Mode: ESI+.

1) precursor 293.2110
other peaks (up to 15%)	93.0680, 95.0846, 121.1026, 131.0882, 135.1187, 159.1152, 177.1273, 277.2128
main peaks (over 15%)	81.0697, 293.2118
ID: Composition C18H29O3+; not identified further. Eluted at 8.8 min.

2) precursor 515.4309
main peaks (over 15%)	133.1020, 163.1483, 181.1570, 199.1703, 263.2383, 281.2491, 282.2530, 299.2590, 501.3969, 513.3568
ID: Best ion formula, uncertain: C30H59O6+. Another ion of the same compound would help confirm this. Eluted at 10.7 min.

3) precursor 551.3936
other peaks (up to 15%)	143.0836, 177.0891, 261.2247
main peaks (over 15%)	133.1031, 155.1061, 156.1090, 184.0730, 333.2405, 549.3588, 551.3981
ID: Low-mass fragments fit 155.1061 C9H15O2+. Eluted at 9.2 min.

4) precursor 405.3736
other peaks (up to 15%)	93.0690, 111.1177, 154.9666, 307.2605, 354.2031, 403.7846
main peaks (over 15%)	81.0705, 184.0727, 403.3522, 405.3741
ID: No confident match or formula. Eluted at 11.7 min.

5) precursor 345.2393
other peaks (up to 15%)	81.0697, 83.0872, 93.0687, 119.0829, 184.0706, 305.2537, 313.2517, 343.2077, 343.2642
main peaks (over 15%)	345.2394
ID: Low-mass fragments fit 81.0697 C6H9+. Eluted at 9.9 min.

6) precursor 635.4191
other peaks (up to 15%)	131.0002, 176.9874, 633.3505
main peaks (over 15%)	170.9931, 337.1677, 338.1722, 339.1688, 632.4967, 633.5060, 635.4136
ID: No annotation. Eluted at 12.9 min.

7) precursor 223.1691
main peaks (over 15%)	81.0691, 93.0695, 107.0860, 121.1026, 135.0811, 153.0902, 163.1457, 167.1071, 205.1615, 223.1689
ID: Neutral losses: C4H8 to 167.1071. Best ion formula, uncertain: C14H23O2+. Eluted at 9.1 min.

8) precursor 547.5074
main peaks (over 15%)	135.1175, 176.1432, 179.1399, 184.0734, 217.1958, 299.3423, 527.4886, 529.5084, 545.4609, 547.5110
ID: No confident match or formula. Eluted at 12.7 min.

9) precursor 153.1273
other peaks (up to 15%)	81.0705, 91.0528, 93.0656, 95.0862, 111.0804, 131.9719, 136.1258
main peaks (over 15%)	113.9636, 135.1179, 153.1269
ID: Neutral losses: C3H6 to 111.0804. Likely formula C10H16O ([M+H]+, ion C10H17O+). Eluted at 6.6 min.

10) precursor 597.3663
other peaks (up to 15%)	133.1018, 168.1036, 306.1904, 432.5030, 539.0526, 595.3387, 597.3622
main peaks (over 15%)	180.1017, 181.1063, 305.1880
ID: Tentatively Stercobilinogen, CCC1C(=O)NC(Cc2[nH]c(Cc3[nH]c(CC4NC(=O)C(C)C4CC)c(C)c3CCC(=O)O)c(CCC(=O)O)c2C)C1C or a related isomer (C33H48N4O6, [M+H]+). Likely class: Tetrapyrroles and derivatives. Eluted at 6.3 min.
Structure candidates for C33H48N4O6 [M+H]+, most likely first: Stercobilinogen, CCC1C(=O)NC(Cc2[nH]c(Cc3[nH]c(CC4NC(=O)C(C)C4CC)c(C)c3CCC(=O)O)c(CCC(=O)O)c2C)C1C 0.40; none of these 0.60

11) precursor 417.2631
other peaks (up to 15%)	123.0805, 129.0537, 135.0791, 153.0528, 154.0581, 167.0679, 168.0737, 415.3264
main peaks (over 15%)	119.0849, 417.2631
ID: Peaks explained: 123.0805 C8H11O+, 119.0849 C9H11+. Best ion formula, uncertain: C25H37O5+. Eluted at 6.8 min.

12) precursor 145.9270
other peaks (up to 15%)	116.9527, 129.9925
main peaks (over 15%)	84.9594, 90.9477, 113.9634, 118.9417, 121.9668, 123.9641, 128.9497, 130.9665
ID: Likely inorganic or metal-containing ion. Eluted at 15.0 min.

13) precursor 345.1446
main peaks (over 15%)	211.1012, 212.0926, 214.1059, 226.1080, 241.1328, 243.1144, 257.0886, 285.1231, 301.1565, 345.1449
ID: Neutral losses: C2H4O2 to 285.1231. Best ion formula, uncertain: C18H21N2O5+. Eluted at 4.8 min.

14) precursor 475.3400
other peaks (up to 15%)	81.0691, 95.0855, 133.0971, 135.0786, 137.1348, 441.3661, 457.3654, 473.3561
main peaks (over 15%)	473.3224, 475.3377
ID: Low-mass fragments fit 133.0971 C5H13N2O2+, 95.0855 C7H11+. Eluted at 9.8 min.

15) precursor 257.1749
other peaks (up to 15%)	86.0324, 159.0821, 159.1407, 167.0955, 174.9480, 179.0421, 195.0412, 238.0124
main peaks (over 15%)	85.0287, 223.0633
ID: Best ion formula, uncertain: C14H25O4+. Eluted at 5.5 min.

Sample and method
Organism: Homo sapiens
Acquired on: maXis 4G
Preparation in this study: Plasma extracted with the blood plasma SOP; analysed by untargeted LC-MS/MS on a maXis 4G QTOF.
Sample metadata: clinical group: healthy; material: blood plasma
Dataset: Nobel twin study blood plasma
Keywords: blood, serum, twins, NAFLD, Cirrhosis
Accession: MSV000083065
